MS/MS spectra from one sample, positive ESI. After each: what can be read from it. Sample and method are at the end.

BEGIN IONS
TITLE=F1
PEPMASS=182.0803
77.037 15
84.079 10
84.958 14
87.042 10
91.054 100 C7H7+ benzyl/tropylium
92.055 45
95.048 60 C6H7O+ (piece *c1ccc(O)cc1)
96.053 9
107.050 30
109.060 9
112.097 10
118.061 11
119.048 71 C8H7O+ (loss of CH5NO2)
120.048 16
120.075 9
123.043 38 C7H7O2+ (loss of C2H5NO)
135.066 9
136.076 48 C8H10NO+ tyrosine immonium
137.080 15
147.039 13
151.037 9
164.057 9
END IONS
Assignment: [M+H]+ of C9H11NO3, probably Tyrosine, NC(Cc1ccc(O)cc1)C(=O)O. Class: Carboxylic acids and derivatives. This scan alone may not settle the call. Confidence 0.84. RT 24 s.
Structure candidates for C9H11NO3 [M+H]+, most likely first: 0.84 Tyrosine, NC(Cc1ccc(O)cc1)C(=O)O; 0.16 something else

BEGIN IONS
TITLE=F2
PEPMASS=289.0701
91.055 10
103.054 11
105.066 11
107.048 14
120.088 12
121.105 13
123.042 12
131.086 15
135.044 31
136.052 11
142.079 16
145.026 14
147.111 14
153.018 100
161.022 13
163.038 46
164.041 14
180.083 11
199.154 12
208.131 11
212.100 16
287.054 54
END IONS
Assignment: Ion formula C15H13O6+; adduct and structure open. RT 138 s.

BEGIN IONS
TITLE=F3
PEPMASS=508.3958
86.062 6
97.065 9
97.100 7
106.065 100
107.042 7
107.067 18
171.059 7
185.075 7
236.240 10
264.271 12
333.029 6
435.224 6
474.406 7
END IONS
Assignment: By mass alone: 106.065 C7H8N+, 97.100 C7H13+, 97.065 C6H9O+. RT 455 s.

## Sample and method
Organism or sample type: Mus musculus
Mass spectrometer: impact
Material: feces
Genotype: ApoE knockout
Project: ApoE-Knockout Mice Hypoxia Antibiotics
Tags: Fecal, Mouse, Hypoxia
